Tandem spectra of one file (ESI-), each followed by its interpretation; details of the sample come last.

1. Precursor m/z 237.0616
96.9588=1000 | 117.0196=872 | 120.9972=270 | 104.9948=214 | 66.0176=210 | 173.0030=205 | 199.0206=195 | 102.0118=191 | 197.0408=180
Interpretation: Ion formula probably C8H13O8-. Much of the strong signal is not assigned to this ion. The spectrum may be mixed. Eluted at 141 s. Energy setting: 40.

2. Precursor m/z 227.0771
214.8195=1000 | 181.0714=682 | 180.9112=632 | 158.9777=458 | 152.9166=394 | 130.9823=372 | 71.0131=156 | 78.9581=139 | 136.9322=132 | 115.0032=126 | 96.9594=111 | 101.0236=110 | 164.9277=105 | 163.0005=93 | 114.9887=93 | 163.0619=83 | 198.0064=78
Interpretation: Ion formula probably C7H15O8-. Much of the strong signal is not assigned to this ion. The spectrum may be mixed. Eluted at 142 s. Energy setting: 40.

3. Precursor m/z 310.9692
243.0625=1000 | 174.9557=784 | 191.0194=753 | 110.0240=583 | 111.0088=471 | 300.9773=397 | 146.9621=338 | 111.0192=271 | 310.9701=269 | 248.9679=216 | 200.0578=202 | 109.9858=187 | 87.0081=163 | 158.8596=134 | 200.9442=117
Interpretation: Formula: undetermined. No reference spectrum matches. The spectrum may be mixed. Eluted at 142 s. Energy setting: 40.

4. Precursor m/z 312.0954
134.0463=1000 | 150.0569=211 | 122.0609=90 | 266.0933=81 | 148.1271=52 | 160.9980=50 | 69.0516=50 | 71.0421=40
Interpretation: Ion formula probably C11H14N5O6-. This scan alone may not settle the call. Eluted at 142 s. Energy setting: 40.

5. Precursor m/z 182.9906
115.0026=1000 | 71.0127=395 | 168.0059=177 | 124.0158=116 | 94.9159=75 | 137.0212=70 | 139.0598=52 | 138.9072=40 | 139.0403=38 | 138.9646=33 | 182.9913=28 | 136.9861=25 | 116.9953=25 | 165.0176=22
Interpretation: Formula: undetermined. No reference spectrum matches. Eluted at 142 s. Energy setting: 40.

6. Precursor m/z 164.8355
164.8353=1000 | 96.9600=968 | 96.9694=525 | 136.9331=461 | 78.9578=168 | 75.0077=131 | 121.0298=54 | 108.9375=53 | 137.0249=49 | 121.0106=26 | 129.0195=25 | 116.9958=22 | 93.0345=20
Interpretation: Reads as inorganic or metal-containing ion. The spectrum may be mixed. Eluted at 142 s. Energy setting: 40.

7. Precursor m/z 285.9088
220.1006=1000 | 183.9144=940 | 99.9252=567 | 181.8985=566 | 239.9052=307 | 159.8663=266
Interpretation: Reads as inorganic or metal-containing ion. Eluted at 142 s. Energy setting: 40.

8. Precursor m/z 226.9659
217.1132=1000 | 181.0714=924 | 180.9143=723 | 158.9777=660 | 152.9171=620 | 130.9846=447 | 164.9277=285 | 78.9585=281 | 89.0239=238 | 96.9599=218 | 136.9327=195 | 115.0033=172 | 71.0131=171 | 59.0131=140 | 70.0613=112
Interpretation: Reads as inorganic or metal-containing ion. The spectrum may be mixed. Eluted at 142 s. Energy setting: 40.

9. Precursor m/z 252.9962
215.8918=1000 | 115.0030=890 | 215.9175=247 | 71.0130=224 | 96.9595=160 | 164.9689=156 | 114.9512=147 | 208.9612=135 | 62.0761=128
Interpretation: Reads as inorganic or metal-containing ion. The spectrum may be mixed. Eluted at 142 s. Energy setting: 40.

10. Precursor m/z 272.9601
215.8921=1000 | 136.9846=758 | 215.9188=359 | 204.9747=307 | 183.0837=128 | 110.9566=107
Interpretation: Reads as inorganic or metal-containing ion. The spectrum may be mixed. Eluted at 143 s. Energy setting: 40.

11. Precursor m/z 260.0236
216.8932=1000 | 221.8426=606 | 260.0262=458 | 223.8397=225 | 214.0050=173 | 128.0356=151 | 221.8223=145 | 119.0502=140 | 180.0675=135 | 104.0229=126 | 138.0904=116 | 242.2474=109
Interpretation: Ion formula probably C9H10NO6S-. This scan alone may not settle the call. Much of the strong signal is not assigned to this ion. The spectrum may be mixed. Eluted at 143 s. Energy setting: 40.

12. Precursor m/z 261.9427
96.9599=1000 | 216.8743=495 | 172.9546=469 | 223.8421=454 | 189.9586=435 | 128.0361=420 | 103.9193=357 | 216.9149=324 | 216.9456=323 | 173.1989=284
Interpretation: Reads as inorganic or metal-containing ion. The spectrum may be mixed. Eluted at 143 s. Energy setting: 40.

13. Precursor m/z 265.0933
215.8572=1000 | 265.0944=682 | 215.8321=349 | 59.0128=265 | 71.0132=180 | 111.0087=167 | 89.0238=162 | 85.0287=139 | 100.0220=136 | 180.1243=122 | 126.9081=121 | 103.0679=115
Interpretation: Neutral losses: C6H12O6 to 85.0287. Formula: undetermined. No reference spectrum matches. Eluted at 143 s. Energy setting: 40.

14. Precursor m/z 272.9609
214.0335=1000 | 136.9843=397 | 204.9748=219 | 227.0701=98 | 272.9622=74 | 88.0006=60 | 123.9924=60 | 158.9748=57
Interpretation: Reads as inorganic or metal-containing ion. This scan alone may not settle the call. The spectrum may be mixed. Eluted at 143 s. Energy setting: 40.

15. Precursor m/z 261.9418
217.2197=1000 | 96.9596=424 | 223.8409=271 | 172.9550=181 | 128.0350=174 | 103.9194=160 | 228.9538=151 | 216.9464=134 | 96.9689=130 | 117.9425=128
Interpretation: Reads as inorganic or metal-containing ion. Eluted at 144 s. Energy setting: 40.

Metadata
Organism: Triticum aestivum
Acquired on: Thermo Q Exactive HF-X Orbitrap
This injection: method: negative polarity, C18; strain: Zhengmai 7698; material: grain; extract: 80% methanol; cultivar: ZM7698; chromatography: Reversed phase; Thermo Hypersil GOLD C18 (100 x 2.1mm, 1.9um)
Project: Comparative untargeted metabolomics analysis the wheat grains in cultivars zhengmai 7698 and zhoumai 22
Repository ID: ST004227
